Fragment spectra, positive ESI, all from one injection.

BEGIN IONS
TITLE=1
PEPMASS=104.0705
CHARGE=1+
56.0494 999 C3H6N+ (loss of CH4O2)
58.0650 77 C3H8N+ (loss of CH2O2)
61.0106 427
74.0600 47 C3H8NO+ (loss of CH2O)
87.0441 71 C4H7O2+ (loss of NH3)
104.0710 60 C4H10NO2+ precursor
END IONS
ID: Likely formula C4H9NO2 ([M+H]+, ion C4H10NO2+). (p = 0.86). tR 13.9 min. Energy setting: 50.
Chance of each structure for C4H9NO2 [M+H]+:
- (3-aminooxetan-3-yl)methanol, NC1(CO)COC1, p=0.11
- none of these, p=0.89

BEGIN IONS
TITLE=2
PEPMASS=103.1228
69.0699 71
86.0963 999 C5H12N+ (loss of NH3)
END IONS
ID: [M+H]+ of C5H14N2, probably Cadaverine, NCCCCCN. Class: Organonitrogen compounds. (p = 0.86). tR 13.8 min. Energy setting: 50.
Chance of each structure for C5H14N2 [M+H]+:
- Cadaverine, NCCCCCN, p=0.86
- none of these, p=0.14

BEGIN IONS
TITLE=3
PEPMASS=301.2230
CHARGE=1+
58.0651 270 C3H8N+
65.9295 54
70.0650 93 C4H8N+
84.0806 999 C5H10N+
110.0968 246 C7H12N+
130.0862 93 C6H12NO2+
145.0078 60
173.1276 125 C8H17N2O2+
209.0695 59
234.2080 57
END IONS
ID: Likely formula C14H28N4O3 ([M+H]+, ion C14H29N4O3+). Class: Carboxylic acids and derivatives. (p = 0.83). tR 13.9 min. Energy setting: 50.

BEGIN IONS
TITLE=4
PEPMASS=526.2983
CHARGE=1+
70.0652 343 C4H8N+
84.0808 203 C5H10N+
95.0603 226 C5H7N2+
110.0710 999 C5H8N3+
178.1346 223
223.1554 460 C11H19N4O+
258.1924 182 C11H24N5O2+
284.8316 186
END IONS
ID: Ion formula probably C23H40N7O7+. Class: Polypeptides. (p = 0.83). tR 13.9 min. Energy setting: 50.

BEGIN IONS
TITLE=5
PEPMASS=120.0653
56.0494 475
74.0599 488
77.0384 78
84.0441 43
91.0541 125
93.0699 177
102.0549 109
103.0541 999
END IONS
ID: Ion formula C4H10NO3+; adduct and structure open. tR 14.0 min. Energy setting: 50.

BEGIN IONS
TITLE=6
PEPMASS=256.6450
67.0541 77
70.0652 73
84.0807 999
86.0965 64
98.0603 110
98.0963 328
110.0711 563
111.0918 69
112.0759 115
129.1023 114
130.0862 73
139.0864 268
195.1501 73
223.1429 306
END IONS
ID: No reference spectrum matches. Formula: undetermined. tR 13.9 min. Energy setting: 50.

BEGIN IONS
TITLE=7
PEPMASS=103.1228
56.0495 46 C3H6N+ (loss of C2H9N)
69.0697 96
86.0963 999 C5H12N+ (loss of NH3)
END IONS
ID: [M+H]+ of C5H14N2, probably Cadaverine, NCCCCCN. Class: Organonitrogen compounds. (p = 0.86). tR 13.9 min. Energy setting: 50.
Chance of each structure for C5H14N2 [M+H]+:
- Cadaverine, NCCCCCN, p=0.86
- none of these, p=0.14

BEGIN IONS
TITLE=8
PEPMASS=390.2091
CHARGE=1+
70.0651 999 C4H8N+
84.0805 761 C5H10N+
175.1189 488 C6H15N4O2+
390.2089 490 C14H28N7O6+ precursor
END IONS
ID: Likely formula C14H27N7O6 ([M+H]+, ion C14H28N7O6+). Class: Polypeptides. This scan alone may not settle the call. (p = 0.80). tR 14.0 min. Energy setting: 50.

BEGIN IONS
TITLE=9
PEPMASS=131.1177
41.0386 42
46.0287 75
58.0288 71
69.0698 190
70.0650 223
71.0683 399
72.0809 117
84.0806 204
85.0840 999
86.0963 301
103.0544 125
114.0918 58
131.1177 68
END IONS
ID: Ion formula C6H15N2O+; adduct and structure open. Much of the strong signal is not assigned to this ion. The spectrum may be mixed. tR 13.9 min. Energy setting: 50.

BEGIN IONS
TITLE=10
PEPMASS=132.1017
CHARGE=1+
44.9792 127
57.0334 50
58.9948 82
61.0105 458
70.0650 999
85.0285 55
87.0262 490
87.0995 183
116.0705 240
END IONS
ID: Likely formula C6H13NO2 ([M+H]+, ion C6H14NO2+). Much of the strong signal is not assigned to this ion. tR 13.8 min. Energy setting: 50.

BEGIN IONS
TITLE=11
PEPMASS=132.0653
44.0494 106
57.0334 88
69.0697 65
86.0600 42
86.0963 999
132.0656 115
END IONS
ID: Ion formula C5H10NO3+; adduct and structure open. Much of the strong signal is not assigned to this ion. The spectrum may be mixed. tR 13.9 min. Energy setting: 50.

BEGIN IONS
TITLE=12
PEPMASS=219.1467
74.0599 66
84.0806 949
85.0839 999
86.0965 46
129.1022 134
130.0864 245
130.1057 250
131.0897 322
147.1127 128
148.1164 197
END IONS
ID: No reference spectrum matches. Formula: undetermined. By mass alone: 147.1127 C6H15N2O2+, 130.0864 C6H12NO2+, 129.1022 C6H13N2O+, 84.0806 C5H10N+, 74.0599 C3H8NO+. Possible markers: 84.0806 (lysine or pipecolate immonium). The spectrum may be mixed. tR 13.9 min. Energy setting: 50.

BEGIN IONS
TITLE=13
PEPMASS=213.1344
58.0651 146 C3H8N+
60.0556 87
70.0650 973 C4H8N+
83.0607 96 C4H7N2+
84.0437 85 C4H6NO+
84.0806 188 C5H10N+
86.0965 159 C5H12N+
95.0605 129 C5H7N2+
110.0712 999 C5H8N3+
112.0874 131 C5H10N3+
130.0482 73
152.8687 72
156.0770 205 C6H10N3O2+ (loss of C3H7N)
157.1086 126 C6H13N4O+ (loss of C3H4O)
END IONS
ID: Likely formula C9H16N4O2 ([M+H]+, ion C9H17N4O2+). Class: Carboxylic acids and derivatives. (p = 0.72). tR 13.9 min. Energy setting: 50.

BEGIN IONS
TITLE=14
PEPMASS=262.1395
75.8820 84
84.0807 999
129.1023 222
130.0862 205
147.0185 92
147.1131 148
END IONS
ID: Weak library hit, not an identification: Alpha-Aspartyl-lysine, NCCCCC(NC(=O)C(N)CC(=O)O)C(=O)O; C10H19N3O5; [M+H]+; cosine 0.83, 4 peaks. Formula: undetermined. By mass alone: 147.1131 C6H15N2O2+, 130.0862 C6H12NO2+, 129.1023 C6H13N2O+, 84.0807 C5H10N+. Possible markers: 84.0807 (lysine or pipecolate immonium). tR 13.9 min. Energy setting: 50.

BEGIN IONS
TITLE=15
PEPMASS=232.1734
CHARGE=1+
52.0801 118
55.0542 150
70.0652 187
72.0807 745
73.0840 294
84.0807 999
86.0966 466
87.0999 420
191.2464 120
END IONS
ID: [M+H]+ of C11H22N2O3; a weak lead is ValylIsoleucine, CCC(C)C(NC(=O)C(N)C(C)C)C(=O)O or something close to it. Class: Carboxylic acids and derivatives. The selected precursor is its M+1 isotope peak. (p = 0.51). tR 13.8 min. Energy setting: 50.

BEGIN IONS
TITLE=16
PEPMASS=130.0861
70.0650 90 C4H8N+ (loss of C2H4O2)
84.0444 49 C4H6NO+ (loss of C2H6O)
84.0806 999 C5H10N+ (loss of CH2O2)
130.0861 228 C6H12NO2+ precursor
END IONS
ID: Tentatively Pipecolic acid, O=C(O)C1CCCCN1 (C6H11NO2, [M+H]+). Class: Carboxylic acids and derivatives. (p = 0.54). tR 13.9 min. Energy setting: 50.
Chance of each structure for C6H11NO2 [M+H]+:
- Pipecolic acid, O=C(O)C1CCCCN1, p=0.54
- none of these, p=0.46

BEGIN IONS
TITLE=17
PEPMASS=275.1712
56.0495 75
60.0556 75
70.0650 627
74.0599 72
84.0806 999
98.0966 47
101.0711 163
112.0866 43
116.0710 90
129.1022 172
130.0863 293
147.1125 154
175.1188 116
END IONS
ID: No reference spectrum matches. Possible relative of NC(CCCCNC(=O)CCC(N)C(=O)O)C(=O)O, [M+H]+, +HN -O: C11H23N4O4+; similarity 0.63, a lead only. Formula: undetermined. By mass alone: 147.1125 C6H15N2O2+, 130.0863 C6H12NO2+, 129.1022 C6H13N2O+, 116.0710 C5H10NO2+, 101.0711 C4H9N2O+, 84.0806 C5H10N+, 74.0599 C3H8NO+, 70.0650 C4H8N+, 56.0495 C3H6N+. Possible markers: 84.0806 (lysine or pipecolate immonium), 70.0650 (proline immonium). tR 13.9 min. Energy setting: 50.

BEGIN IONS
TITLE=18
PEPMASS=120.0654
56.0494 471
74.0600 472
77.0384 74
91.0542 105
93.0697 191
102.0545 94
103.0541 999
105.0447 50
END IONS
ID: Ion formula C4H10NO3+; adduct and structure open. tR 13.9 min. Energy setting: 50.

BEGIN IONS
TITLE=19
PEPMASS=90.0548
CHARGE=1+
44.0494 999 C2H6N+ (loss of CH2O2)
90.0550 44 C3H8NO2+ precursor
END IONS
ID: Tentatively Alanine, CC(N)C(=O)O (C3H7NO2, [M+H]+). Class: Carboxylic acids and derivatives. (p = 0.51). tR 13.9 min. Energy setting: 50.
Chance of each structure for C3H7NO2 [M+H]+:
- Alanine, CC(N)C(=O)O, p=0.51
- Sarcosine, CNCC(=O)O, p=0.13
- none of these, p=0.36

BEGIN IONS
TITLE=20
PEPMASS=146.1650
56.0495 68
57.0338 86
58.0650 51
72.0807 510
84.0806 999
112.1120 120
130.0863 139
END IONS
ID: Best structure, with high confidence: spermidine, NCCCCNCCCN (C7H19N3, [M+H]+). Much of the strong signal is not assigned to this ion. tR 13.9 min. Energy setting: 50.

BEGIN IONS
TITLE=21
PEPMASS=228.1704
70.0651 384 C4H8N+
72.0810 636 C4H10N+
84.0807 668 C5H10N+
85.0394 225 C3H5N2O+
99.0913 460 C5H11N2+
127.0865 680 C6H11N2O+
183.1491 350 C10H19N2O+ (loss of CH3NO)
211.1453 999
216.2639 193
END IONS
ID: Ion formula C11H22N3O2+; adduct and structure open. (p = 0.97). tR 13.9 min. Energy setting: 50.

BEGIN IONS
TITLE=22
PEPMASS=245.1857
69.0699 63 C5H9+
70.0650 384 C4H8N+
84.0808 46 C5H10N+
86.0963 999 C5H12N+
END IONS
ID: [M+H]+ of C12H24N2O3; a weak lead is H-Leu-Ile-OH, CCC(C)C(NC(=O)C(N)CC(C)C)C(=O)O or something close to it. Class: Carboxylic acids and derivatives. (p = 0.58). tR 13.9 min. Energy setting: 50.

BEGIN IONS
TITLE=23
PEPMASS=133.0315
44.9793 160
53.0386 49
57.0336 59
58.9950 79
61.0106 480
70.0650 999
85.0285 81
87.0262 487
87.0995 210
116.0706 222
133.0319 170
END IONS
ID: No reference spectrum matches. Formula: undetermined. Mass differences fit CH2O2 to 87.0262. By mass alone: 85.0285 C4H5O2+, 57.0336 C3H5O+. The spectrum may be mixed. tR 13.8 min. Energy setting: 50.

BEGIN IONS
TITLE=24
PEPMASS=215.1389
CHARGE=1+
70.0650 999 C4H8N+
END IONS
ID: Likely H-Pro-Val-OH, CC(C)C(NC(=O)C1CCCN1)C(=O)O or a close isomer (C10H18N2O3, [M+H]+). Class: Carboxylic acids and derivatives. (p = 0.77). tR 13.9 min. Energy setting: 50.
Chance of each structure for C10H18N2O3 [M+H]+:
- H-Pro-Val-OH, CC(C)C(NC(=O)C1CCCN1)C(=O)O, p=0.77
- none of these, p=0.23

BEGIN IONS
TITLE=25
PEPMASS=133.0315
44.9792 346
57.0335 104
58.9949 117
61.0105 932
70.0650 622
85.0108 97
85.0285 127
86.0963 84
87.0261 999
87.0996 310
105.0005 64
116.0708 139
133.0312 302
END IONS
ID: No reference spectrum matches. Formula: undetermined. Mass differences fit CH2O2 to 87.0261. By mass alone: 85.0285 C4H5O2+, 57.0335 C3H5O+. The spectrum may be mixed. tR 13.9 min. Energy setting: 50.

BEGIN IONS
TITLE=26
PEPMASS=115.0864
70.0650 999 C4H8N+ (loss of CH3NO)
97.0762 56 C5H9N2+ (loss of H2O)
115.0862 106 C5H11N2O+ precursor
END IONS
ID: Ion formula C5H11N2O+; adduct and structure open. Class: Carboxylic acids and derivatives. (p = 1.00). tR 13.9 min. Energy setting: 50.
Chance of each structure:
- Ornithine, NCCCC(N)C(=O)O as [M+H-H2O]+, p=0.30
- prolinamide, NC(=O)C1CCCN1 as [M+H]+, p=0.04
- none of these, p=0.66

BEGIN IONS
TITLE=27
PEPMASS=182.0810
65.8909 277
91.0541 564 C7H7+ benzyl/tropylium
109.0765 363
123.0441 948 C7H7O2+ (loss of C2H5NO)
136.0758 999 C8H10NO+ tyrosine immonium
165.9258 266
179.7926 310
END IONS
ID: [M+H]+ of C9H11NO3, probably Tyrosine, NC(Cc1ccc(O)cc1)C(=O)O. Class: Carboxylic acids and derivatives. (p = 0.87). tR 13.9 min. Energy setting: 50.
Chance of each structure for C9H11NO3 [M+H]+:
- Tyrosine, NC(Cc1ccc(O)cc1)C(=O)O, p=0.87
- none of these, p=0.13

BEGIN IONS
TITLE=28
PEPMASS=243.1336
58.0652 202 C3H8N+
60.0443 136 C2H6NO+
70.0651 230 C4H8N+
84.0444 205 C4H6NO+
84.0806 559 C5H10N+
86.0965 349 C5H12N+
98.0606 251 C5H8NO+
98.0964 999 C6H12N+
102.9807 110
103.1277 110
110.0712 698
156.0771 401
226.1615 147
226.2515 193
END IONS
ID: Ion formula C11H19N2O4+; adduct and structure open. This scan alone may not settle the call. (p = 0.96) The spectrum may be mixed. tR 14.0 min. Energy setting: 50.

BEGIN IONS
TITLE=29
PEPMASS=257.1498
67.0541 53 C5H7+
68.0492 50 C4H6N+
84.0807 999 C5H10N+
85.0395 57 C3H5N2O+
98.0963 139 C6H12N+
110.0711 88
111.0915 66 C6H11N2+
112.0756 110 C6H10NO+
129.1022 137 C6H13N2O+
139.0865 478 C7H11N2O+
168.0898 62
195.1490 99 C11H19N2O+ (loss of CH2O3)
223.1440 525
240.1706 123
END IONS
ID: Ion formula C12H21N2O4+; adduct and structure open. Class: Carboxylic acids and derivatives. This scan alone may not settle the call. (p = 0.96) The spectrum may be mixed. tR 13.9 min. Energy setting: 50.
Chance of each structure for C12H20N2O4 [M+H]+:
- CCC(C)C(NC(=O)CN1CCCC1=O)C(=O)O, p=0.09
- CC(C)CC(NC(=O)C1CCCN1C=O)C(=O)O (in silico), p=0.05
- CCC(C)C(NC(=O)C1CCCN1C=O)C(=O)O (in silico), p=0.05
- CC(C)CC(NC(=O)CN1CCCC1=O)C(=O)O, p=0.03
- none of these, p=0.78

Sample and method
Instrument: Thermo Orbitrap Exploris 240
Run type: pooled QC
Sample metadata: material: Bacterial cells
Title: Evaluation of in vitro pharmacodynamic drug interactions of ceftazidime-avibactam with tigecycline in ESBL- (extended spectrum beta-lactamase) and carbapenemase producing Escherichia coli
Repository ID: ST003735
